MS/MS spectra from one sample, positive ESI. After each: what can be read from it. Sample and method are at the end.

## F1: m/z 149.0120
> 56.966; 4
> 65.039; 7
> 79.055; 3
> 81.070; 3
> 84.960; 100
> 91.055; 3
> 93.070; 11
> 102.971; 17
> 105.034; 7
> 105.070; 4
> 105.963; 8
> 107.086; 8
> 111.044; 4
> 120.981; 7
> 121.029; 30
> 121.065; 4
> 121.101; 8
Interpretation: Neutral losses: C2H6O to 102.971. No formula scored well. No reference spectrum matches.

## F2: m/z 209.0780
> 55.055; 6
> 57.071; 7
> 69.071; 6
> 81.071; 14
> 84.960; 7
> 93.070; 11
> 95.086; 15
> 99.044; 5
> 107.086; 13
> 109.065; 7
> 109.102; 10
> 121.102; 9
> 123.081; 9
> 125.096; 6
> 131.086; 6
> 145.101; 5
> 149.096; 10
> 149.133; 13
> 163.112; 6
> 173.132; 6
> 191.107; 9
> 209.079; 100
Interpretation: Fragments with one fitting formula: 109.102 C8H13+, 107.086 C8H11+, 95.086 C7H11+, 93.070 C7H9+, 81.071 C6H9+. No formula scored well. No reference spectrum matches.

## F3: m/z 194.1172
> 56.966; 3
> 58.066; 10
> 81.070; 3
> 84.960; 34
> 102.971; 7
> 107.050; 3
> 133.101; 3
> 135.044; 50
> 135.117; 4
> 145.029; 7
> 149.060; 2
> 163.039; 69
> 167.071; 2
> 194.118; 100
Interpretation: Neutral losses: C3H9N to 135.044. Assigned ions: 135.117 C10H15+, 135.044 C8H7O2+, 81.070 C6H9+, 58.066 C3H8N+. Ion C11H16NO2+, likely [M+H]+ of C11H15NO2; structure open.

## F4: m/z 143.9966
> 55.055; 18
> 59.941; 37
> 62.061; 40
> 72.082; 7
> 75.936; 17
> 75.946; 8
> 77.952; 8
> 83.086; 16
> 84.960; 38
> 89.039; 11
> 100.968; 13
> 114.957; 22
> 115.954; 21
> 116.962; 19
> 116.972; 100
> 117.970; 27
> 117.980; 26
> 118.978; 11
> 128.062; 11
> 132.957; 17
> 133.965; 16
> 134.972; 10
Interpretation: Likely inorganic or metal-containing ion. Confidence 0.80.

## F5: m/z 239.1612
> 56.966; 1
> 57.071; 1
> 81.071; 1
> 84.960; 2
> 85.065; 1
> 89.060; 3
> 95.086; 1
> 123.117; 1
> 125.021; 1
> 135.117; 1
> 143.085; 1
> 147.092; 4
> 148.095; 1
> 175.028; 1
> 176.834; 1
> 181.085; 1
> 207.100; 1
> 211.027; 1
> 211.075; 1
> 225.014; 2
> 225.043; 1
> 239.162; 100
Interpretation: Fragments with one fitting formula: 89.060 C4H9O2+, 85.065 C5H9O+. No formula scored well. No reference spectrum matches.

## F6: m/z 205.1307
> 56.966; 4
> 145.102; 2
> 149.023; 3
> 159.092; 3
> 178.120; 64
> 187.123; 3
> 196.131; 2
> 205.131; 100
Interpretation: Neutral losses: HCN to 178.120. Best ion formula, uncertain: C10H18N2NaO+. This spectrum alone may not be enough to confirm it. Confidence 0.79.

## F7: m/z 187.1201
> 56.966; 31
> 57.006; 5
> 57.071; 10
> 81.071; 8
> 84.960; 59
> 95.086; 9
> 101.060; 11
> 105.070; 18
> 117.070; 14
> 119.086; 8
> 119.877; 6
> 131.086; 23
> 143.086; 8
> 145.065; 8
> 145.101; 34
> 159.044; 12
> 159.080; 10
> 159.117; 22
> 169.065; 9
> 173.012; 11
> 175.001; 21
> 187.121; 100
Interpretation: Fragments with one fitting formula: 119.086 C9H11+, 105.070 C8H9+, 95.086 C7H11+, 81.071 C6H9+. No formula scored well. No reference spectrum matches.

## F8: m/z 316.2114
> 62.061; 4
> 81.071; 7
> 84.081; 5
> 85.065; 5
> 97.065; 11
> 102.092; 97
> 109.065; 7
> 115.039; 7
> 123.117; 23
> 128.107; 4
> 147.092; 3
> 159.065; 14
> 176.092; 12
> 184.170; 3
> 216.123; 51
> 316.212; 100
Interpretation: Tentatively COC(=O)CCC(=O)OCCN1C(C)(C)CC(O)CC1(C)C (C16H29NO5, [M+H]+). Class: Fatty Acyls. Confidence 0.61.
Ranked candidates for C16H29NO5 [M+H]+: COC(=O)CCC(=O)OCCN1C(C)(C)CC(O)CC1(C)C, p=0.61; C=C(CC(=O)OC)OOCCN1C(C)(C)CC(O)CC1(C)C, p=0.07; COC(=O)CCC(=O)OCCN1C(C)(C)CCC(O)C1(C)C, p=0.05; none of these, p=0.27

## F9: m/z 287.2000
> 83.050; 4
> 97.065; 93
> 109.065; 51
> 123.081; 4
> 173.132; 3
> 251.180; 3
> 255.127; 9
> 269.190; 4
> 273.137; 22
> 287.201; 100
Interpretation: Tentatively 4-Androstene-3,17-dione, CC12CCC3C(CCC4=CC(=O)CCC43C)C1CCC2=O (C19H26O2, [M+H]+). Class: Steroids and steroid derivatives. Confidence 0.61.
Ranked candidates for C19H26O2 [M+H]+: 4-Androstene-3,17-dione, CC12CCC3C(CCC4=CC(=O)CCC43C)C1CCC2=O, p=0.61; CC1C(=O)CCC2C1CC1C2CCC2=CC(=O)CCC21C, p=0.04; none of these, p=0.35

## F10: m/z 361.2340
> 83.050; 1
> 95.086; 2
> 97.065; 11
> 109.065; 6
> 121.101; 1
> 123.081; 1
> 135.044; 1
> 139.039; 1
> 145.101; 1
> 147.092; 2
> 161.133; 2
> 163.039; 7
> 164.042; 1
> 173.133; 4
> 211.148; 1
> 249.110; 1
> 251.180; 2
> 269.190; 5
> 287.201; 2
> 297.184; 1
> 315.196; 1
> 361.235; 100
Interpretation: Fragments with one fitting formula: 161.133 C12H17+, 147.092 C9H11N2+, 109.065 C7H9O+, 97.065 C6H9O+, 95.086 C7H11+. Ranked ion formulas (unconfirmed): C20H34NaO4+ 0.30. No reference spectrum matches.

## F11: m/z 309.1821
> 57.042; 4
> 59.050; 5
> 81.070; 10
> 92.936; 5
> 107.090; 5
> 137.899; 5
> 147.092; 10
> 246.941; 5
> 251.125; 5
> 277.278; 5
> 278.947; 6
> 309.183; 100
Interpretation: Composition C19H26NaO2+; not identified further. This ion alone may not settle the call.

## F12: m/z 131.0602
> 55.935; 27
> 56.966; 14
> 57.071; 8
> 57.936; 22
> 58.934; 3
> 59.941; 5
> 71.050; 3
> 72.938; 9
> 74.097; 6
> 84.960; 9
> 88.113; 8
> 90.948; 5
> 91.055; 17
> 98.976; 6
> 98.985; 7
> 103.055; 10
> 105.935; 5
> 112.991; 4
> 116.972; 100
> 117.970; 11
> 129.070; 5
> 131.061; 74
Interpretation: Fragments with one fitting formula: 103.055 C8H7+. No formula scored well. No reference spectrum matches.

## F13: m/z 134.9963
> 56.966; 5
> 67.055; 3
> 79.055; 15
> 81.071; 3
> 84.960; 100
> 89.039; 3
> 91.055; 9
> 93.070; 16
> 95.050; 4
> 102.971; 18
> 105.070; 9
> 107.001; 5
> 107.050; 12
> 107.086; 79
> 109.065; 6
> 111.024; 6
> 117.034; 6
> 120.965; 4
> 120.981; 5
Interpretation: Likely inorganic or metal-containing ion. Confidence 0.80.

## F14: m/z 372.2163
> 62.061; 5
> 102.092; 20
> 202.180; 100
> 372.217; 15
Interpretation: Main product ions: 202.180 C11H24NO2+, 102.092 C5H12NO+, 62.061 C2H8NO+. Best ion formula, uncertain: C22H30NO4+. Confidence 0.73.

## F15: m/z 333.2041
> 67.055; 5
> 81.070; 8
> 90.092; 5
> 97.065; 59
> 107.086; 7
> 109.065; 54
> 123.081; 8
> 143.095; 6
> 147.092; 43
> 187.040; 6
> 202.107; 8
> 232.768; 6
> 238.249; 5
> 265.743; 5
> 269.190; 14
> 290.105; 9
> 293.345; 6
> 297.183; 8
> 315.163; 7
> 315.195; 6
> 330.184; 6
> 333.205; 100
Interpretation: Neutral losses: 2 H2O to 297.183, CH2O2 + H2O to 269.190. Fragments with one fitting formula: 147.092 C9H11N2+, 123.081 C8H11O+, 109.065 C7H9O+, 97.065 C6H9O+, 81.070 C6H9+. No formula scored well. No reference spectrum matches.

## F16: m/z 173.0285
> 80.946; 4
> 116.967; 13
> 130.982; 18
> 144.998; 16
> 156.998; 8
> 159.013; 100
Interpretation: Reads as magnesium adduct ion (MgC4H6N4ONa+). This scan alone may not settle the call. Confidence 0.82.

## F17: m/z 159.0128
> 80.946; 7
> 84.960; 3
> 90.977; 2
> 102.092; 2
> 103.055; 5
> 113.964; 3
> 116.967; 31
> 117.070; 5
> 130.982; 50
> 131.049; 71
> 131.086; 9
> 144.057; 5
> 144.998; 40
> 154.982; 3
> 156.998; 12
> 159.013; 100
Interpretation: Likely inorganic or metal-containing ion. Confidence 0.80.

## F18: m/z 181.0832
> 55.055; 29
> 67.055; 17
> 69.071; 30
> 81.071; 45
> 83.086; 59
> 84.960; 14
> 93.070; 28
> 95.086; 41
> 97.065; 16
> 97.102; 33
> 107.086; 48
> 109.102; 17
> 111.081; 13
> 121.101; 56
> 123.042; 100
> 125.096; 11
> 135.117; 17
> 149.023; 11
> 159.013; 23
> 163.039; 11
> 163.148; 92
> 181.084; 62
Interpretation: Best ion formula, uncertain: C8H14NaO3+. This scan alone may not settle the call. Confidence 0.86.
Ranked candidates for C8H14O3 [M+Na]+: 1-hydroxypropyl 2-methylbut-2-enoate, CC=C(C)C(=O)OC(O)CC, p=0.22; 4-hydroxy-4-methylheptane-2,6-dione, CC(=O)CC(C)(O)CC(C)=O, p=0.07; 1-hydroxypropyl 3-methylbut-2-enoate, CCC(O)OC(=O)C=C(C)C, p=0.05; 6-hydroxy-6-methylheptane-2,4-dione, CC(=O)CC(=O)CC(C)(C)O, p=0.05; none of these, p=0.61

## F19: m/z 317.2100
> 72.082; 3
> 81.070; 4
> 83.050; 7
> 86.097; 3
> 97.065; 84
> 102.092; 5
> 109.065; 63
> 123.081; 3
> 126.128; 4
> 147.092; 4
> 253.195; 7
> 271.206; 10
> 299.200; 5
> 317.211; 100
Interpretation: Neutral losses: CH2O2 to 271.206. Ion C20H29O3+, likely [M+H]+ of C20H28O3; structure open. Class: Steroids and steroid derivatives. Confidence 0.89.
Ranked candidates for C20H28O3 [M+H]+: CC12CCC(=O)C=C1CCC1C2CCC2(C)C(C(=O)O)CCC12, p=0.30; CC12CCCC1C1CCC3=CC(=O)CCC3(C)C1C(C(=O)O)C2, p=0.11; Testosterone formate, CC12CCC(=O)C=C1CCC1C2CCC2(C)C(OC=O)CCC12, p=0.07; CC12CCC(=O)C=C1CCC1C2CCC2(C)C(O)=C(O)CCC12, p=0.06; CC12CCC(=O)C=C1CCC1C3CCCC3(CC(=O)O)CCC12, p=0.05; none of these, p=0.41

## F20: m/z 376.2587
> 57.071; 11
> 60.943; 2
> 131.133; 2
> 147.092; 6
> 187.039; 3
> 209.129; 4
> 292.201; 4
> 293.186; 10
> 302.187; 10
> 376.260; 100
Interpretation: Likely CC(C)(C)C(=O)Nc1cc(NC(=O)C(C)(C)C)cc(NC(=O)C(C)(C)C)c1 (C21H33N3O3, [M+H]+). Confidence 0.71.
Ranked candidates for C21H33N3O3 [M+H]+: CC(C)(C)C(=O)Nc1cc(NC(=O)C(C)(C)C)cc(NC(=O)C(C)(C)C)c1, p=0.71; none of these, p=0.29

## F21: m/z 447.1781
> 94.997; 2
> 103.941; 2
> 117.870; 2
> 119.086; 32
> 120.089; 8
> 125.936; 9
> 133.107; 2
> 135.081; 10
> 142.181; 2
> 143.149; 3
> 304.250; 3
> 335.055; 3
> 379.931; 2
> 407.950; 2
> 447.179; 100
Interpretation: Fragments with one fitting formula: 135.081 C9H11O+, 119.086 C9H11+. No formula scored well. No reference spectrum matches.

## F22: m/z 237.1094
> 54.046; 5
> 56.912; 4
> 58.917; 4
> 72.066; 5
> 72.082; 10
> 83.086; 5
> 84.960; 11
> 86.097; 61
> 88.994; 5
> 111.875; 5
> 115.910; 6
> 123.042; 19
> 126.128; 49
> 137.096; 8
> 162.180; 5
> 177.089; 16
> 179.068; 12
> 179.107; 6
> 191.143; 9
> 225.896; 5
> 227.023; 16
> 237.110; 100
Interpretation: Neutral losses: C2H4O2 to 177.089. Fragments with one fitting formula: 137.096 C9H13O+, 83.086 C6H11+. No formula scored well. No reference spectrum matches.

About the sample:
Acquired on: Q Exactive
Preparation in this study: Chemical standards in plate wells, analysed by LC-MS/MS on a Q Exactive.
Sample metadata: run type: standard; material: chemical standards (plate 2); method: Q Exactive, re-run after instrument repair
Project: MSMS-Chooser - GNPS00002 CORRECT
Keywords: GNPS, MSMS-Chooser, Chemical Standards
